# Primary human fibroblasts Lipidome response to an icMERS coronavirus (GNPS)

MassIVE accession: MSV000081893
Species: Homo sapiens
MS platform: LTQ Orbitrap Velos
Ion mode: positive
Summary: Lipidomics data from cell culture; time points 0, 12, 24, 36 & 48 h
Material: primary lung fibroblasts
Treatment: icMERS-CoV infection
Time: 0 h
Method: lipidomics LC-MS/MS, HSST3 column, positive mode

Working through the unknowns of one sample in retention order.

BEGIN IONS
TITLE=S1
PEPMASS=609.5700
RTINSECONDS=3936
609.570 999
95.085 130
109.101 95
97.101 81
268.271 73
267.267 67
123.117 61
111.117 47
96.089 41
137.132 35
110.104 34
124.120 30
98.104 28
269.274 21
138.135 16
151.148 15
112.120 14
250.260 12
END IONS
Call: By mass alone: 151.148 C11H19+, 137.132 C10H17+, 123.117 C9H15+, 111.117 C8H15+, 109.101 C8H13+, 97.101 C7H13+, 95.085 C7H11+.

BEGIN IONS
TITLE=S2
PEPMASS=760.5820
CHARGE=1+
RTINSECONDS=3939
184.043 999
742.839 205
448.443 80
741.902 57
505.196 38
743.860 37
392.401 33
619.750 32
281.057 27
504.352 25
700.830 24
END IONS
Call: Best ion formula, uncertain: C42H83NO8P+. A better scan would help confirm this. (p = 0.80)

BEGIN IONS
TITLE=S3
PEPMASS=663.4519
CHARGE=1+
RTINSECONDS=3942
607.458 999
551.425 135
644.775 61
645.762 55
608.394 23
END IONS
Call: [M+H]+ of C42H63O4P, probably Tris(2,4-di-tert-butylphenyl)phosphate, CC(C)(C)c1ccc(OP(=O)(Oc2ccc(C(C)(C)C)cc2C(C)(C)C)Oc2ccc(C(C)(C)C)cc2C(C)(C)C)c(C(C)(C)C)c1. A better scan would help confirm this. (p = 0.74).
Possible structures for C42H63O4P [M+H]+ (probability): Tris(2,4-di-tert-butylphenyl)phosphate, CC(C)(C)c1ccc(OP(=O)(Oc2ccc(C(C)(C)C)cc2C(C)(C)C)Oc2ccc(C(C)(C)C)cc2C(C)(C)C)c(C(C)(C)C)c1: 74% | tris(3,5-ditert-butylphenyl) phosphate, CC(C)(C)c1cc(OP(=O)(Oc2cc(C(C)(C)C)cc(C(C)(C)C)c2)Oc2cc(C(C)(C)C)cc(C(C)(C)C)c2)cc(C(C)(C)C)c1: 4% | something else: 22%

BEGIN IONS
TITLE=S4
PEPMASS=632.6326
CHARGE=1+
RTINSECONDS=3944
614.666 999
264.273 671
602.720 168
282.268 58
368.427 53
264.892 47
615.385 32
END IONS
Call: The ion is C42H82NO2+. A better scan would help confirm this. Much of the strong signal is not assigned to this ion.

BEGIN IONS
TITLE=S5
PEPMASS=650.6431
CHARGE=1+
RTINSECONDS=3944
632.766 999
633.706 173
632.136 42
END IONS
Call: The ion is C42H84NO3+. A better scan would help confirm this. Much of the strong signal is not assigned to this ion.

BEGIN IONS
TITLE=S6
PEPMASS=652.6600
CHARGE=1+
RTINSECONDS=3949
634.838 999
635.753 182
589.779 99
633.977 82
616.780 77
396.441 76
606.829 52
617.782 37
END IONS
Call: Likely inorganic or metal-containing ion. A better scan would help confirm this. (p = 0.77)

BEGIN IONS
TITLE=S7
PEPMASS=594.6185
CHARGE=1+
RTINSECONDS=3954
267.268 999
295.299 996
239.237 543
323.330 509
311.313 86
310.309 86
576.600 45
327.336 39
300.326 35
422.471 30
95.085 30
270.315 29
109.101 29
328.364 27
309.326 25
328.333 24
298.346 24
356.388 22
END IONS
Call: Tentative formulas, best first: C39H80NO2+ (84% of fragment height).

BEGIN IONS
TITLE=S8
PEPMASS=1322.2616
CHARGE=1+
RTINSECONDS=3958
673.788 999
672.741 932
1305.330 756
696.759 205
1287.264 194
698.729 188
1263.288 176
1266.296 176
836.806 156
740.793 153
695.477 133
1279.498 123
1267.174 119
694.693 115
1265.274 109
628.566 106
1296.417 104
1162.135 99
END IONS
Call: Best ion formula, uncertain: C84H166N2NaO6+. Another ion of the same compound would help confirm this. Much of the strong signal is not assigned to this ion.

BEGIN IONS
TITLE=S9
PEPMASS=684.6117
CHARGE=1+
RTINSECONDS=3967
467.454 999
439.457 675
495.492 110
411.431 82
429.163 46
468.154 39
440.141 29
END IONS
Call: The ion is C41H82NO6+. A better scan would help confirm this.

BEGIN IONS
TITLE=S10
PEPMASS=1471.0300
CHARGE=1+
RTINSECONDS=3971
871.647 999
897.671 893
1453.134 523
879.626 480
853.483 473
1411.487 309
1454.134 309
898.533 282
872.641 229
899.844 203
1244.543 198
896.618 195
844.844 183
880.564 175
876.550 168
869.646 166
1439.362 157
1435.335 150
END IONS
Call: Best ion formula, uncertain: C81H150NO17P2+. Another ion of the same compound would help confirm this. Much of the strong signal is not assigned to this ion.

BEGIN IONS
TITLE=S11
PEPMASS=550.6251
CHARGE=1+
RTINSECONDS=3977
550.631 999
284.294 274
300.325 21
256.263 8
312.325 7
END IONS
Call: Best ion formula, uncertain: C38H80N+.

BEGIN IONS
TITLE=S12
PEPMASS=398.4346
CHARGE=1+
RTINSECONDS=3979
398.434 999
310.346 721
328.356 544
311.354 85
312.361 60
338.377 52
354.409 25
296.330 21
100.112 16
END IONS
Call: Best ion formula, uncertain: C26H56NO+. A better scan would help confirm this. (p = 0.77).
Fragment ions: 398.434: C26H56NO+ precursor | 338.377: C23H48N+ loss of C3H8O | 328.356: C21H46NO+ loss of C5H10 | 312.361: C21H46N+ loss of C5H10O | 310.346: C21H44N+ loss of C5H12O

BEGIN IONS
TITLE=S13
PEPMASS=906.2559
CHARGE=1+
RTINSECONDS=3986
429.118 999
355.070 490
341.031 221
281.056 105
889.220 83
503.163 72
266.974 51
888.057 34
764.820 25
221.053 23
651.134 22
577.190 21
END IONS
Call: Likely siloxane background ion. A better scan would help confirm this. (p = 0.93)

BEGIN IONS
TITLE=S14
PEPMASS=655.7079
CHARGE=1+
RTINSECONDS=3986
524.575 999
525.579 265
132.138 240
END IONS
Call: Likely inorganic or metal-containing ion. (p = 0.80)

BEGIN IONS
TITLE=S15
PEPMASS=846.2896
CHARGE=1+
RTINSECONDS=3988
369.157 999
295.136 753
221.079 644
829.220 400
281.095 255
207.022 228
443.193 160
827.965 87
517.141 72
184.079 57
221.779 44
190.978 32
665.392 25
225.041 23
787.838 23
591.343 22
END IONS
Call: Likely siloxane background ion. A better scan would help confirm this. (p = 0.93)

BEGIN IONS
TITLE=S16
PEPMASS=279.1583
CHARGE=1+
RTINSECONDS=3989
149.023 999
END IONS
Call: C16H23O4+; most likely C16H22O4 as [M+H]+. No structure assigned. Likely class: Benzene and substituted derivatives. A better scan would help confirm this. (p = 0.92).
Possible structures for C16H22O4 [M+H]+ (probability): Dibutyl phthalate, CCCCOC(=O)c1ccccc1C(=O)OCCCC: 30% | Diisobutyl phthalate, CC(C)COC(=O)c1ccccc1C(=O)OCC(C)C: 6% | MEHP, CCCCC(CC)COC(=O)c1ccccc1C(=O)O: 4% | something else: 60%
Fragment ions: 149.023: C8H5O3+

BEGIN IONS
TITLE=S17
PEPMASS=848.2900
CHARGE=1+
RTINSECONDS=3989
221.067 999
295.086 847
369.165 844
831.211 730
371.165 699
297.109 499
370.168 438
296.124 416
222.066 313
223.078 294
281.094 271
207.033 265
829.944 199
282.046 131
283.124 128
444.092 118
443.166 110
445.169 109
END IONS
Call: Likely siloxane background ion. A better scan would help confirm this. (p = 0.93)

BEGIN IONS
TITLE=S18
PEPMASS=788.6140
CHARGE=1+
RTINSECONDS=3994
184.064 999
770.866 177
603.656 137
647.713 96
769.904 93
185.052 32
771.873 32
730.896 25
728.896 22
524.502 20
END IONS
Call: Best ion formula, uncertain: C44H87NO8P+. (p = 0.51)

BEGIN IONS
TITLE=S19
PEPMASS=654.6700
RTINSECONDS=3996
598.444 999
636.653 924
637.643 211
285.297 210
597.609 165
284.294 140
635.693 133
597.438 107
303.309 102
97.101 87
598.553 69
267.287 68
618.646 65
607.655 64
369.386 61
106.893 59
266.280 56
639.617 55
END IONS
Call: Losses from the precursor: NH3 to 637.643. By mass alone: 97.101 C7H13+.

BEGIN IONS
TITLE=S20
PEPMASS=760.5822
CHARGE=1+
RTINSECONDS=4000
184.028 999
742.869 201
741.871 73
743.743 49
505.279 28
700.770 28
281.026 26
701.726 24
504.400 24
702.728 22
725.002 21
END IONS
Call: Best ion formula, uncertain: C42H83NO8P+. Likely class: Glycerophospholipids. A better scan would help confirm this. (p = 0.81)

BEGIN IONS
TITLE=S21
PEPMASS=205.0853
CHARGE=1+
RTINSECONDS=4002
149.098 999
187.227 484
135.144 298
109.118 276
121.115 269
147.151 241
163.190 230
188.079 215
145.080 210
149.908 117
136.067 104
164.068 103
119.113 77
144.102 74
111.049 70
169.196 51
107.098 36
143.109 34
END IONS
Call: Best ion formula, uncertain: C12H13O3+. A better scan would help confirm this. Much of the strong signal is not assigned to this ion.

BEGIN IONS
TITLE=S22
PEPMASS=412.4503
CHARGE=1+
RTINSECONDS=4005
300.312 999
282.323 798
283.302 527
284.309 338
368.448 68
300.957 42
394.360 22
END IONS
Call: The ion is C27H58NO+. A better scan would help confirm this. Much of the strong signal is not assigned to this ion.

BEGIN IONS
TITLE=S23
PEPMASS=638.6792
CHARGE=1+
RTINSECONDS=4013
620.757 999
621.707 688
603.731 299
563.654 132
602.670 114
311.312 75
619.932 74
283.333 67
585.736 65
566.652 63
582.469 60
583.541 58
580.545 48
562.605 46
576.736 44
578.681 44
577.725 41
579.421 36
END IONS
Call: Best ion formula, uncertain: C42H88NO2+. A better scan would help confirm this.

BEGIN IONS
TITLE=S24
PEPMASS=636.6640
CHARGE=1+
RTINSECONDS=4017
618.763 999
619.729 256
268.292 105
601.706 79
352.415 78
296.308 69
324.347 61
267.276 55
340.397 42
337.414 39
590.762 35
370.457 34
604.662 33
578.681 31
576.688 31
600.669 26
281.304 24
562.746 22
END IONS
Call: The ion is C42H86NO2+. A better scan would help confirm this.

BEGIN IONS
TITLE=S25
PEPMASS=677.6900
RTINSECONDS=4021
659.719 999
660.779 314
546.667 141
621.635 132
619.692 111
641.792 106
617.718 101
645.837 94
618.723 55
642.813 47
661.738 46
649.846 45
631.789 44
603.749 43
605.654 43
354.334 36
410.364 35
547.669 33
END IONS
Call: Best ion formula, uncertain: C44H89N2O2+. A better scan would help confirm this.
